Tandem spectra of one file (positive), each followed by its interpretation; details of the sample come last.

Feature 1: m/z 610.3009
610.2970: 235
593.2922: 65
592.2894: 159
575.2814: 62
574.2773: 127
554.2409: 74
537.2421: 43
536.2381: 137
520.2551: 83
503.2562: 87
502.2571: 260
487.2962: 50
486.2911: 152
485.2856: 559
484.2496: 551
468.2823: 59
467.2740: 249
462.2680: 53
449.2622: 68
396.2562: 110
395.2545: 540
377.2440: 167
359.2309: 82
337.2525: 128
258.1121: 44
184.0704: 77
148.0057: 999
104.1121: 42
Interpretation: Ion formula probably C29H49NNaO9S+. Class: Steroids and steroid derivatives. (p = 0.53). Elutes at 4.5 min.

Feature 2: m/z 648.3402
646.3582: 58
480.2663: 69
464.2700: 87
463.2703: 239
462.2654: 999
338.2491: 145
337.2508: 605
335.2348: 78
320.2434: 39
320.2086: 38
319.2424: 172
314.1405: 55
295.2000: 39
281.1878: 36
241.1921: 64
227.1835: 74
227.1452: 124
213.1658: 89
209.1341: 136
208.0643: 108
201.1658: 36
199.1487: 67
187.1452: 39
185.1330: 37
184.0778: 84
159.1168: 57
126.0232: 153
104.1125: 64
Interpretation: C31H54NO11S+; most likely C31H53NO11S as [M+H]+. No structure assigned. Class: Steroids and steroid derivatives. (p = 0.84). Elutes at 4.1 min.
Possible structures for C31H53NO11S [M+H]+ (probability): CC(CCC(=O)NCCS(=O)(=O)O)C1CCC2C3C(O)CC4CC(OC5OCC(O)C(O)C5O)CCC4(C)C3CC(O)C12C (in silico): 14%; CC(CCC(=O)NCCS(=O)(=O)O)C1CCC2C3C(O)CC4CC(O)CCC4(C)C3CC(OC3OCC(O)C(O)C3O)C12C (in silico): 5%; none of these: 81%

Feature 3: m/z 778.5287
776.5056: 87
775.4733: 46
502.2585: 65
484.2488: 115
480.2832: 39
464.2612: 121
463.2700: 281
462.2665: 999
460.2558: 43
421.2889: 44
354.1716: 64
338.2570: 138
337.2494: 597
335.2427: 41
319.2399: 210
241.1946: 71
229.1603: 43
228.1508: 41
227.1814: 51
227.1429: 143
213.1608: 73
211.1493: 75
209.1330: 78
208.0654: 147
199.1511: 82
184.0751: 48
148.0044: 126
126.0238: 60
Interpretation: Ion formula probably C44H77NO8P+. A better scan would help confirm this. Elutes at 7.8 min.

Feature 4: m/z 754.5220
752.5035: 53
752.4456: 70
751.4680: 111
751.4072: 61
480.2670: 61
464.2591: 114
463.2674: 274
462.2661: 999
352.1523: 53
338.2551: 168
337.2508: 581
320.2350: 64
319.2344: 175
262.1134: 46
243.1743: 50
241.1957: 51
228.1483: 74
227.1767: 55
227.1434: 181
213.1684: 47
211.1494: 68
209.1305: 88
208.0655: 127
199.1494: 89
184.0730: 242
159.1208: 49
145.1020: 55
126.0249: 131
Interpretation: C42H76NO8S+; most likely C42H75NO8S as [M+H]+. No structure assigned. (p = 0.79). Elutes at 8.1 min.
Possible structures for C42H75NO8S [M+H]+ (probability): CCCCCCCCCCCCCCCC(=O)OC1CCC2(C)C(C1)CC(O)C1C2CC(O)C2(C)C(C(C)CCC(=O)NCCS(=O)(=O)O)CCC12 (in silico): 16%; CCCCCCCCCCCCCCCC(=O)OC1CC2CC(O)CCC2(C)C2CC(O)C3(C)C(C(C)CCC(=O)NCCS(=O)(=O)O)CCC3C12 (in silico): 3%; none of these: 81%

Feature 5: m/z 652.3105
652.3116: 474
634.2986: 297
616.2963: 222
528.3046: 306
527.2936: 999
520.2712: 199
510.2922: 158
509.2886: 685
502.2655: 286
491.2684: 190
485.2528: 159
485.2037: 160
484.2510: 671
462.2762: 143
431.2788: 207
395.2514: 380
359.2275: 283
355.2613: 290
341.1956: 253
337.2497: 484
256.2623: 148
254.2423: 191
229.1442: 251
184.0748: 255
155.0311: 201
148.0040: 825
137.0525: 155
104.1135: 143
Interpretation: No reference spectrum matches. No formula scored well. Mass differences fit H2O to 634.2986, C5H8O4 to 520.2712. Elutes at 4.9 min.

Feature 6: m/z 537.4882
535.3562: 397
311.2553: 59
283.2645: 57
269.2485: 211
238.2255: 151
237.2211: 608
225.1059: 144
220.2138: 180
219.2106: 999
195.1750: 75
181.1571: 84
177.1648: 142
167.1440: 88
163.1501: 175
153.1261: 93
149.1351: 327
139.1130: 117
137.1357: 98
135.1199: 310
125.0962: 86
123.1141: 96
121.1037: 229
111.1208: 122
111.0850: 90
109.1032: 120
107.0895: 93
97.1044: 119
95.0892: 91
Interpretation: Ion formula probably C34H65O4+. Elutes at 7.9 min.

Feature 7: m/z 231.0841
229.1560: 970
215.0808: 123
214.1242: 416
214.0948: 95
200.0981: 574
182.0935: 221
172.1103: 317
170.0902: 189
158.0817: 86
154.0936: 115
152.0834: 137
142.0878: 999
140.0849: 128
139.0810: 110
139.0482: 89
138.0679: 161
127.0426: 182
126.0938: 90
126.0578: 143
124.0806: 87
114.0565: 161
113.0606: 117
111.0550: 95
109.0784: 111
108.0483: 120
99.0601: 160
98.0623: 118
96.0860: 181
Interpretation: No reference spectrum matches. No formula scored well. Elutes at 0.4 min.

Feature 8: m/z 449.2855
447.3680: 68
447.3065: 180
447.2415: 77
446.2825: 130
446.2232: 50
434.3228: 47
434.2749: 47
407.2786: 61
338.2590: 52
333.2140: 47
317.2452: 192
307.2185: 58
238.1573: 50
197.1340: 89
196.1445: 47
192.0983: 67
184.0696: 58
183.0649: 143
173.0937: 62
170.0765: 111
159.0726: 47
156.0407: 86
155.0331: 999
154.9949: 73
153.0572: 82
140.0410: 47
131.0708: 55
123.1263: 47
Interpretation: Ion formula probably C26H41O6+. Another ion of the same compound would help confirm this. (p = 0.59). Elutes at 7.7 min.

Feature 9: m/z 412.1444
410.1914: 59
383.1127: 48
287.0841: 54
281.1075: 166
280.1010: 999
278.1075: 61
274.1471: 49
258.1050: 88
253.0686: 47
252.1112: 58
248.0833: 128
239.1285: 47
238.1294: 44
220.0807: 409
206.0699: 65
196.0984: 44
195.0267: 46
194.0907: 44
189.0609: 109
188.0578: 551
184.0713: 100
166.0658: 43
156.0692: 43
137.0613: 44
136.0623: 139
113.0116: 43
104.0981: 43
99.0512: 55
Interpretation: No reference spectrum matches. No formula scored well. Mass differences fit C5H8O4 to 280.1010. Elutes at 2.9 min.

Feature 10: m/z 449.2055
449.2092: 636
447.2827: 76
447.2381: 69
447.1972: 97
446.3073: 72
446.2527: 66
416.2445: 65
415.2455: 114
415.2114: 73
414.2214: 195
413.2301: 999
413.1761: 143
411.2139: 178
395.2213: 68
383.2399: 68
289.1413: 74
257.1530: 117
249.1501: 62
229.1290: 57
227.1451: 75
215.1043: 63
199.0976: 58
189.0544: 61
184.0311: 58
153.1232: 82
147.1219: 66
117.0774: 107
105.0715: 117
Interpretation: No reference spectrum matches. No formula scored well. Mass differences fit HCl to 413.2301. Elutes at 6.2 min.

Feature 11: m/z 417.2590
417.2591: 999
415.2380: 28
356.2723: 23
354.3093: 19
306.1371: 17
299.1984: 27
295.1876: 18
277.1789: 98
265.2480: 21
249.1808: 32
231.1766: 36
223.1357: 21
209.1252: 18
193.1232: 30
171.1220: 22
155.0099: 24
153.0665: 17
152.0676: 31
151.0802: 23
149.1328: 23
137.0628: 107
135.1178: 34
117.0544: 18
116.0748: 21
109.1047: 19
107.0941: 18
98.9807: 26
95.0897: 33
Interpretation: Ion formula probably C18H42O8P+. Another ion of the same compound would help confirm this. Elutes at 6.7 min.

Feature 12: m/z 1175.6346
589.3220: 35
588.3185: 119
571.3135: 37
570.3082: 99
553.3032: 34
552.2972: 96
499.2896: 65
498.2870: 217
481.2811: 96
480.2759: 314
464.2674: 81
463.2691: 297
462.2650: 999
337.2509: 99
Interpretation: Ion formula probably C58H99N2O18S2+. Class: Steroids and steroid derivatives. Another ion of the same compound would help confirm this. (p = 0.83). Elutes at 4.5 min.

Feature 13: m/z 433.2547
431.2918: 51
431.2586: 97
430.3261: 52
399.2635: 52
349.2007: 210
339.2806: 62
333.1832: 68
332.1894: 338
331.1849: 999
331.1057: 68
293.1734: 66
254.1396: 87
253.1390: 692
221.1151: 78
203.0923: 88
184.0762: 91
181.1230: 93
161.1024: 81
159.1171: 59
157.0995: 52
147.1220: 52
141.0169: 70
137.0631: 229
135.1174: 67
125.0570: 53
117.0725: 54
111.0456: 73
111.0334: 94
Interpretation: Ion formula probably C23H38NaO6+. (p = 0.53). Elutes at 7.2 min.

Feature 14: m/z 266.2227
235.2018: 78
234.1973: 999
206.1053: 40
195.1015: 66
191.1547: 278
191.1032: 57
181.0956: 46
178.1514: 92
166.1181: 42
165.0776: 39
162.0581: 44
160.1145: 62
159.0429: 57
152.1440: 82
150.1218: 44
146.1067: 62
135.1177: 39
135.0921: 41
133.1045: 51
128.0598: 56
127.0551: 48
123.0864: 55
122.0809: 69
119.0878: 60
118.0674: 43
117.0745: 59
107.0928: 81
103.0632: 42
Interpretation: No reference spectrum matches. Ranked ion formulas (unconfirmed): C15H28N3O+ (score 0.13, explains 38%). Mass differences fit CH4O to 234.1973. Low-mass fragments fit 152.1440 C10H18N+. Elutes at 4.4 min.

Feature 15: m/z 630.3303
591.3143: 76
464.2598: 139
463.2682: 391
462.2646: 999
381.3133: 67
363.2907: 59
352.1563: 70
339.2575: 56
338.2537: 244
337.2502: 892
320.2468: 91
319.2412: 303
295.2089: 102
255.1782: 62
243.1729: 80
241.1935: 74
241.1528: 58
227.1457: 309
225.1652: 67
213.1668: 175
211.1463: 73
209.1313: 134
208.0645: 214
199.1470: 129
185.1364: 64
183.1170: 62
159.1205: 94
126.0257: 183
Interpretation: Ion formula probably C31H52NO10S+. (p = 0.75). Elutes at 4.4 min.

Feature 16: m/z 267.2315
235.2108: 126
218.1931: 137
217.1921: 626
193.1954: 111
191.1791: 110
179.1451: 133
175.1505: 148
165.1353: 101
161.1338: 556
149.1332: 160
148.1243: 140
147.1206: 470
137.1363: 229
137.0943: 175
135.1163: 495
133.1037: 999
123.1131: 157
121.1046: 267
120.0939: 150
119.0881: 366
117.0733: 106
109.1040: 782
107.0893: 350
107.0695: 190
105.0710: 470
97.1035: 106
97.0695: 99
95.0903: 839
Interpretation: Ion formula C17H31O2+; adduct and structure open. Some main peaks are unassigned, so the spectrum may be mixed. Elutes at 7.5 min.

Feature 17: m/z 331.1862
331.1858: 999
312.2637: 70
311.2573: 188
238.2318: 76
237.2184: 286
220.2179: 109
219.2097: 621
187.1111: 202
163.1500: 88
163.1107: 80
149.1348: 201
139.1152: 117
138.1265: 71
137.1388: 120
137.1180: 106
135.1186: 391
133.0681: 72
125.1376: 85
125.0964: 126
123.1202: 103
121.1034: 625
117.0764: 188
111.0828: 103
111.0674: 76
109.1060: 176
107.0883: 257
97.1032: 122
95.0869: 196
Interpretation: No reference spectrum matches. No formula scored well. Low-mass fragments fit 95.0869 C7H11+. Elutes at 6.6 min.

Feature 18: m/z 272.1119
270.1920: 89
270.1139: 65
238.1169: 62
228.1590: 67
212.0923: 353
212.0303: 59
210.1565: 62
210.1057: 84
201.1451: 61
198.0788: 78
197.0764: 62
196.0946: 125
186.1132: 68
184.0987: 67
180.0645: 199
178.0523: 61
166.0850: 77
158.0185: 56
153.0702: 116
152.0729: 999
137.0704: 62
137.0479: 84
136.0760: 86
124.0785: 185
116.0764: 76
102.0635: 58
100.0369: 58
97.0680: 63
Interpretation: Ion formula probably C12H18NO6+. Some main peaks are unassigned, so the spectrum may be mixed. Elutes at 2.8 min.

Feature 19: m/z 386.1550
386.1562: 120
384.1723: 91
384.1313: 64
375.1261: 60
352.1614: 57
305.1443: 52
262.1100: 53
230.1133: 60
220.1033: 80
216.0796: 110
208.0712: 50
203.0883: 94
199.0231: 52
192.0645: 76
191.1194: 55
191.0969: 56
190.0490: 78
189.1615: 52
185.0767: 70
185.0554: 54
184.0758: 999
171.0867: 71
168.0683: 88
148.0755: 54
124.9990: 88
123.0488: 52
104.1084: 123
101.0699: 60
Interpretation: A weak lead: LPC 6:1;O2, C14H28NO9P, [M+H]+. A better scan would help confirm this. (p = 0.55). Elutes at 0.7 min.

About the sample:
Source given for the study: animalia
Acquired on: maXis
Preparation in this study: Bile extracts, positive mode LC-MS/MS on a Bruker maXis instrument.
Method: positive mode LC-MS/MS, maXis
Material: bile
Project: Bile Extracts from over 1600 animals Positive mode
